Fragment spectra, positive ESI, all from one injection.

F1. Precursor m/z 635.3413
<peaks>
120.0809 10
129.1023 7
136.0758 9
206.1541 15 [C13H20NO+]
212.0919 13 [C10H14NO4+]
227.1028 7 [C10H15N2O4+]
229.1550 10 [C11H21N2O3+]
233.1649 6 [C14H21N2O+]
234.1489 8 [C14H20NO2+]
253.1661 8 [C12H21N4O2+]
347.2076 7
373.2237 7
390.2498 8
408.2608 30
426.2715 43
538.3029 7
545.3457 7 [C28H45N6O5+ loss of C2H2O4]
547.3235 7 [C27H43N6O6+ loss of C3H4O3]
555.3295 56
556.3329 11
573.3401 100 [C29H45N6O6+ loss of CH2O3]
574.3436 23
</peaks>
Likely formula C30H46N6O9 ([M+H]+, ion C30H47N6O9+). Class: Carboxylic acids and derivatives. This scan alone may not settle the call. Confidence 0.88. Elutes at 3.6 min.

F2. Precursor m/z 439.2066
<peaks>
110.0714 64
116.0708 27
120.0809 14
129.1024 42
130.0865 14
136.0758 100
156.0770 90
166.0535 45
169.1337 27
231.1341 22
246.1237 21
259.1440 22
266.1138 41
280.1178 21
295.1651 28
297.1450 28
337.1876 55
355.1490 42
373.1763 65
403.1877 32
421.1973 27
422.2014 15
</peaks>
Precursor loses H2O to 421.1973, C6H12O6 to 259.1440. Small ions: 169.1337 C9H17N2O+, 156.0770 C6H10N3O2+, 130.0865 C6H12NO2+, 116.0708 C5H10NO2+, 110.0714 C5H8N3+. Often a marker: 110.0714 (histidine immonium); isomers are possible. No formula scored well. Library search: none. Elutes at 1.5 min.

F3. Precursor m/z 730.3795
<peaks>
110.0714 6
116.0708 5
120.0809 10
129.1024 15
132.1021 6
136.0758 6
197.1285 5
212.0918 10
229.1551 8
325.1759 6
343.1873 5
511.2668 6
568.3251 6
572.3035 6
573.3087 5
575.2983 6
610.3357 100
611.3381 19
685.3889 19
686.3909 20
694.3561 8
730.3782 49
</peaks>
Precursor loses CO2 to 686.3909. Small ions: 132.1021 C6H14NO2+, 110.0714 C5H8N3+. No formula scored well. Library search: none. Elutes at 3.3 min.

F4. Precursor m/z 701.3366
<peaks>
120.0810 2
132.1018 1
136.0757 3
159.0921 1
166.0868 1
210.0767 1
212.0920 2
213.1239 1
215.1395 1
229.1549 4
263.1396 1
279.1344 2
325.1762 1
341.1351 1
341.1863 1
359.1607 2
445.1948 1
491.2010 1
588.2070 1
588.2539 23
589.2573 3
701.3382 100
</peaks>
Small ions: 159.0921 C10H11N2+, 132.1018 C6H14NO2+. No formula scored well. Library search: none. Elutes at 3.8 min.

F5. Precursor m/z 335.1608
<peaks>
104.0530 68
110.0715 19
112.0759 12 [C6H10NO+]
116.0708 17 [C5H10NO2+]
120.0809 32
127.0868 14 [C6H11N2O+]
129.1024 25
136.0759 13
142.0864 100 [C7H12NO2+]
150.0586 23
152.0708 40 [C8H10NO2+]
192.1021 16 [C11H14NO2+]
206.0564 16
217.1341 14 [C13H17N2O+]
218.0849 16 [C15H10N2+•]
219.1496 24 [C13H19N2O+]
238.1078 28 [C12H16NO4+ loss of C5H7NO]
251.0818 14 [C15H11N2O2+ loss of C2H12O3]
263.1392 14 [C14H19N2O3+ loss of C3H4O2]
278.1722 30
317.1502 41 [C17H21N2O4+ loss of H2O]
335.1606 99 [C17H23N2O5+ precursor]
</peaks>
Likely formula C17H22N2O5 ([M+H]+, ion C17H23N2O5+). This scan alone may not settle the call. Confidence 0.71. Elutes at 2.2 min.

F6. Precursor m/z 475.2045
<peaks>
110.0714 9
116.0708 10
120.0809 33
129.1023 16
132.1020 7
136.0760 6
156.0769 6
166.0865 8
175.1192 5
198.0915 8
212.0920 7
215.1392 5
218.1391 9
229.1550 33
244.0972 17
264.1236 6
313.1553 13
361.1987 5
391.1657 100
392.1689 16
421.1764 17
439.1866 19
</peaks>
Best ion formula, uncertain: C22H32N2NaO8+. Another ion of the same compound would help confirm this. Elutes at 2.7 min.

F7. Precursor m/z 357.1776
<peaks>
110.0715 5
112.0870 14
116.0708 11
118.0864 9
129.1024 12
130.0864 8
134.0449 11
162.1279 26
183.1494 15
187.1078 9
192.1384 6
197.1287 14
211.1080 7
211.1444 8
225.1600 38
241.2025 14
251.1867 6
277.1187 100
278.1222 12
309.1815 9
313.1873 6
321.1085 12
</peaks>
Small ions: 162.1279 C11H16N+, 130.0864 C6H12NO2+, 118.0864 C5H12NO2+, 116.0708 C5H10NO2+, 112.0870 C5H10N3+, 110.0715 C5H8N3+. Tentative formulas, best first: C15H25N4O6+, score 0.15. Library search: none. Elutes at 1.5 min.

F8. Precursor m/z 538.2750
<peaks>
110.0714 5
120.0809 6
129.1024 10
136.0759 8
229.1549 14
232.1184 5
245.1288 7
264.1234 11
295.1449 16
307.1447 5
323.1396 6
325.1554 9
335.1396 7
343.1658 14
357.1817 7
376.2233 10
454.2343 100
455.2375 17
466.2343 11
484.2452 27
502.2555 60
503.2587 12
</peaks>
Precursor loses 2 H2O to 502.2555, 3 H2O to 484.2452, C6H10O5 to 376.2233. Small ions: 110.0714 C5H8N3+. No formula scored well. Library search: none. Elutes at 2.9 min.

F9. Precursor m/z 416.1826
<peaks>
112.0394 7 [C5H6NO2+]
132.1019 5 [C6H14NO2+]
148.0605 6 [C5H10NO4+]
154.0502 11 [C7H8NO3+]
188.0687 9
211.1439 10 [C11H19N2O2+]
213.1237 6 [C10H17N2O3+]
223.1079 100 [C11H15N2O3+]
224.1112 6
224.1645 6 [C13H22NO2+]
242.1753 8
257.1498 47 [C12H21N2O4+]
258.1528 4
263.1393 89 [C14H19N2O3+]
264.1429 5
268.1157 13
301.1522 14
302.1003 33
302.1555 6
303.1035 6
370.1754 9 [C20H24N3O4+ loss of CH2O2]
416.1847 50 [C21H26N3O6+ precursor]
</peaks>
Best ion formula, uncertain: C21H26N3O6+. Confidence 0.57. Elutes at 4.3 min.

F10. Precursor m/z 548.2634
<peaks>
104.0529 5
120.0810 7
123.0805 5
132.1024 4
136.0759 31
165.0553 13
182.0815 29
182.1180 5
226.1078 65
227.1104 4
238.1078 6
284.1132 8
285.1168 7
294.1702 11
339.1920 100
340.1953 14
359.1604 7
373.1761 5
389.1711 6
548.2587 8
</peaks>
Tentative formulas, best first: C24H42N3O9S+, score 0.23. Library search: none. Elutes at 4.5 min.

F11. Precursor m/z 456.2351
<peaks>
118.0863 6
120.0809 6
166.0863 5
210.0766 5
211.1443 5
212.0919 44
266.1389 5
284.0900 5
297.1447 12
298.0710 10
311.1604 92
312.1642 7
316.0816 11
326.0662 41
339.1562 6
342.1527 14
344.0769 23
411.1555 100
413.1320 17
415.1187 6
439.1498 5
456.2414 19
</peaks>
Small ions: 118.0863 C5H12NO2+. No formula scored well. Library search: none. Elutes at 3.7 min.

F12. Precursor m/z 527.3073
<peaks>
110.0714 7 [C5H8N3+]
116.0707 7 [C5H10NO2+]
120.0809 15
129.1023 5
136.0758 7
166.0863 5 [C9H12NO2+]
183.1494 7 [C10H19N2O+]
184.0967 6 [C9H14NO3+]
211.1442 7 [C11H19N2O2+]
212.0919 100 [C10H14NO4+]
213.0952 5
215.1391 5 [C10H19N2O3+]
229.1546 10 [C11H21N2O3+]
262.1082 5 [C14H16NO4+]
268.0819 5 [C12H14NO6+]
270.0606 6 [C11H12NO7+]
283.1289 12 [C13H19N2O5+]
311.1603 29 [C15H23N2O5+]
313.1760 7 [C15H25N2O5+]
325.1762 35 [C16H25N2O5+]
383.1452 17 [C17H23N2O8+]
438.2605 23 [C22H36N3O6+ loss of C3H7NO2]
</peaks>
Best ion formula, uncertain: C25H43N4O8+. Confidence 0.65. Elutes at 3.7 min.

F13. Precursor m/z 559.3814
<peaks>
110.0716 27 [C5H8N3+]
129.1024 100
183.1495 35 [C10H19N2O+]
197.1286 30 [C10H17N2O2+]
201.0872 21 [C8H13N2O4+]
201.1060 22
211.1446 35 [C11H19N2O2+]
213.1237 37 [C10H17N2O3+]
215.1394 33 [C10H19N2O3+]
228.1711 41 [C11H22N3O2+]
229.1009 24 [C18H13+]
229.1551 27 [C11H21N2O3+]
243.1344 34 [C11H19N2O4+]
270.1818 23 [C13H24N3O3+]
297.1447 24 [C14H21N2O5+]
325.1401 33
340.1872 30 [C16H26N3O5+]
341.2555 30 [C17H33N4O3+]
342.1852 93
429.2352 38 [C19H33N4O7+]
471.2276 29
541.2877 21
</peaks>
Likely formula C26H50N6O7 ([M+H]+, ion C26H51N6O7+). This scan alone may not settle the call. Confidence 0.92. Elutes at 2.3 min.

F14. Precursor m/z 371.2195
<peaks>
116.0707 18 [C5H10NO2+]
120.0809 28
129.1025 22
132.1018 15 [C6H14NO2+]
136.0759 17
140.1071 23 [C8H14NO+]
141.0658 16 [C6H9N2O2+]
164.1073 34 [C10H14NO+]
166.0865 17 [C9H12NO2+]
168.1022 17 [C9H14NO2+]
178.0865 100 [C10H12NO2+]
196.1334 29 [C11H18NO2+]
201.1389 15 [C13H17N2+]
205.0975 30
210.0763 23 [C10H12NO4+]
210.1128 44 [C11H16NO3+]
212.1183 23
212.1284 18 [C11H18NO3+]
323.1971 93 [C17H27N2O4+ loss of CH4O2]
327.1130 30
353.2078 42 [C18H29N2O5+ loss of H2O]
371.2163 24 [C18H31N2O6+ precursor]
</peaks>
Likely formula C18H30N2O6 ([M+H]+, ion C18H31N2O6+). This scan alone may not settle the call. Confidence 0.73. Elutes at 3.0 min.

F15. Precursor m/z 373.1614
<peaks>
102.0550 6 [C4H8NO2+]
106.0653 8 [C7H8N+]
120.0657 33
120.0810 12
132.1021 73 [C6H14NO2+]
152.0708 7 [C8H10NO2+]
158.0452 8 [C6H8NO4+]
180.1020 12 [C10H14NO2+]
182.1179 20 [C10H16NO2+]
197.1286 30 [C10H17N2O2+]
208.0970 9 [C11H14NO3+]
210.0764 8 [C10H12NO4+]
213.1237 19 [C10H17N2O3+]
214.0713 6 [C9H12NO5+]
225.1235 9 [C11H17N2O3+]
226.1077 100 [C11H16NO4+]
259.0382 5
259.1055 12 [C11H17NO6+•]
309.1447 19 [C15H21N2O5+ loss of CH2O2 + H2O]
327.1008 12
327.1551 9 [C15H23N2O6+ loss of CH2O2]
355.0928 12
</peaks>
Likely formula C16H24N2O8 ([M+H]+, ion C16H25N2O8+). Class: Carboxylic acids and derivatives. Confidence 0.89. Elutes at 3.4 min.

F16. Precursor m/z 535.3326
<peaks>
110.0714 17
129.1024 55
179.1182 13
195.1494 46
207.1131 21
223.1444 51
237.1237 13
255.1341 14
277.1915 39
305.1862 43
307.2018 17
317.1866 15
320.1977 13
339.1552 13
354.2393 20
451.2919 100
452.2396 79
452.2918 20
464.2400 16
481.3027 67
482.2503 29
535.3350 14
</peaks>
Precursor loses 3 H2O to 481.3027. Small ions: 110.0714 C5H8N3+. Often a marker: 110.0714 (histidine immonium); isomers are possible. No formula scored well. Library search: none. Elutes at 1.6 min.

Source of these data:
Source: Viridibacillus sp. OK051
Instrument: Q Exactive
Material: culture supernatant
Method: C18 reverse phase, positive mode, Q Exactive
Strain: Viridibacillus sp. OK051
Extract: methanol-water (1:1)
Medium: R2A
Title: Populus trees 153 microbial isolates
MassIVE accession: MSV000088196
